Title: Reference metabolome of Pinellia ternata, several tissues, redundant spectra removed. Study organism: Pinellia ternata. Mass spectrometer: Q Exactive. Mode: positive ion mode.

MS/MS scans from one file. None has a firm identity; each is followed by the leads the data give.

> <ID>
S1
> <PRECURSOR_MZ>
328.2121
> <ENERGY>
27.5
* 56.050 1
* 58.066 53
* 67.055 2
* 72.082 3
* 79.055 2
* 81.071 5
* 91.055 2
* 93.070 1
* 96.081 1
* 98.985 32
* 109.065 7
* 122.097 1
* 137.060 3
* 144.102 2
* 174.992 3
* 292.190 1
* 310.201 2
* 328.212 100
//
Ion formula probably C17H30NO5+. Estimated probability 0.51.
Peak assignments: 58.066 C3H8N+; 72.082 C4H10N+; 81.071 C6H9+; 109.065 C7H9O+; 137.060 C8H9O2+; 310.201 C17H28NO4+ loss of H2O; 328.212 C17H30NO5+ precursor

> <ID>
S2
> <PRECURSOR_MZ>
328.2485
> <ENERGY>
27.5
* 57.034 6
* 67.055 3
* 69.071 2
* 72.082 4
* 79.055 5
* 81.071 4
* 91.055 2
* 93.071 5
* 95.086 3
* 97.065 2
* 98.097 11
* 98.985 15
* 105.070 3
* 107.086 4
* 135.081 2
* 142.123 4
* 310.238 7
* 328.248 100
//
Ion C18H34NO4+, likely [M+H]+ of C18H33NO4; structure open. Estimated probability 0.72.
Peak assignments: 57.034 C3H5O+; 67.055 C5H7+; 69.071 C5H9+; 72.082 C4H10N+; 79.055 C6H7+; 81.071 C6H9+; 91.055 C7H7+; 93.071 C7H9+; 95.086 C7H11+; 97.065 C6H9O+; 98.097 C6H12N+; 105.070 C8H9+; 107.086 C8H11+; 135.081 C9H11O+; 142.123 C8H16NO+; 310.238 C18H32NO3+ loss of H2O; 328.248 C18H34NO4+ precursor

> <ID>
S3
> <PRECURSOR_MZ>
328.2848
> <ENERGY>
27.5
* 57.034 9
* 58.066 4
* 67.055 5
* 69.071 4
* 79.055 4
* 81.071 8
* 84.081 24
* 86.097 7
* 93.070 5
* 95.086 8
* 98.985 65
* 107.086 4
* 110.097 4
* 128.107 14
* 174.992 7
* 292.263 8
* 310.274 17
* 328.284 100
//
Ion C19H38NO3+, likely [M+H]+ of C19H37NO3; structure open. Estimated probability 0.84.
Peak assignments: 57.034 C3H5O+; 58.066 C3H8N+; 67.055 C5H7+; 69.071 C5H9+; 79.055 C6H7+; 81.071 C6H9+; 84.081 C5H10N+; 86.097 C5H12N+; 93.070 C7H9+; 95.086 C7H11+; 107.086 C8H11+; 110.097 C7H12N+; 128.107 C7H14NO+; 292.263 C19H34NO+ loss of 2 H2O; 310.274 C19H36NO2+ loss of H2O; 328.284 C19H38NO3+ precursor

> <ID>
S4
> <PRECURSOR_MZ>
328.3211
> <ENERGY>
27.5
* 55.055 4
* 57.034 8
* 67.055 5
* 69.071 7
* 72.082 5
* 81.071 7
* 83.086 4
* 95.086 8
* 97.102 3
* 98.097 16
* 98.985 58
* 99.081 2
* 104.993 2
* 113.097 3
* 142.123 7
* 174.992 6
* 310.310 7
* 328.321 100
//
Mass differences fit H2O to 310.310. By mass alone: 142.123 C8H16NO+, 98.097 C6H12N+, 95.086 C7H11+.

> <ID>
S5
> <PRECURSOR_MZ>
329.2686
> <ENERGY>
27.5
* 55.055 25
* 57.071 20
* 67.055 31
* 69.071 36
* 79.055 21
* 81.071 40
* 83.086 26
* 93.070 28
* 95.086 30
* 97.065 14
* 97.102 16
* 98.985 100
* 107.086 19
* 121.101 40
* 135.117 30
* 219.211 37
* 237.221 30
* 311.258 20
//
Ion formula C19H37O4+; adduct and structure open. Likely class: Glycerolipids. Estimated probability 1.00.
Peak assignments: 55.055 C4H7+; 57.071 C4H9+; 67.055 C5H7+; 69.071 C5H9+; 79.055 C6H7+; 81.071 C6H9+; 83.086 C6H11+; 93.070 C7H9+; 95.086 C7H11+; 97.065 C6H9O+; 97.102 C7H13+; 107.086 C8H11+; 121.101 C9H13+; 135.117 C10H15+; 219.211 C16H27+; 237.221 C16H29O+ loss of C3H8O3; 311.258 C19H35O3+ loss of H2O

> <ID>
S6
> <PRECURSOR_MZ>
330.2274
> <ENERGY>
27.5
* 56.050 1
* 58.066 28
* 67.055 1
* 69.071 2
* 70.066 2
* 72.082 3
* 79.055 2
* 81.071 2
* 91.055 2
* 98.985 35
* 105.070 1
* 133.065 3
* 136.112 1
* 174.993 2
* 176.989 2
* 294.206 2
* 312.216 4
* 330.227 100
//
Ion formula probably C17H32NO5+.

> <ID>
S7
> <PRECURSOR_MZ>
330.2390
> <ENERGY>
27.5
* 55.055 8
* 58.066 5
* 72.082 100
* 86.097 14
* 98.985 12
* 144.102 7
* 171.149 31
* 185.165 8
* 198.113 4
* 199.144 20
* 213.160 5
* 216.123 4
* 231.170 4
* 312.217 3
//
Ion C16H32N3O4+, likely [M+H]+ of C16H31N3O4; structure open. Estimated probability 0.97.
Peak assignments: 55.055 C4H7+; 58.066 C3H8N+; 72.082 C4H10N+; 86.097 C5H12N+; 144.102 C7H14NO2+; 171.149 C9H19N2O+; 185.165 C10H21N2O+; 199.144 C10H19N2O2+; 213.160 C11H21N2O2+
Structure candidates for C16H31N3O4 [M+H]+, most likely first: 0.29 Val-Val-Leu, CC(C)CC(NC(=O)C(NC(=O)C(N)C(C)C)C(C)C)C(=O)O; 0.18 Val-Val-Ile, CCC(C)C(NC(=O)C(NC(=O)C(N)C(C)C)C(C)C)C(=O)O; 0.53 not listed

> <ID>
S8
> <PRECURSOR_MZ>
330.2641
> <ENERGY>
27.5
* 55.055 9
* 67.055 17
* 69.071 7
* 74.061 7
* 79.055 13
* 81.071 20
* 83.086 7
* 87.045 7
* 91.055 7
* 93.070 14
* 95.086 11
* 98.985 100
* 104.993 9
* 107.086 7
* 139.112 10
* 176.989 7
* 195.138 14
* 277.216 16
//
Ion formula C18H36NO4+; adduct and structure open.
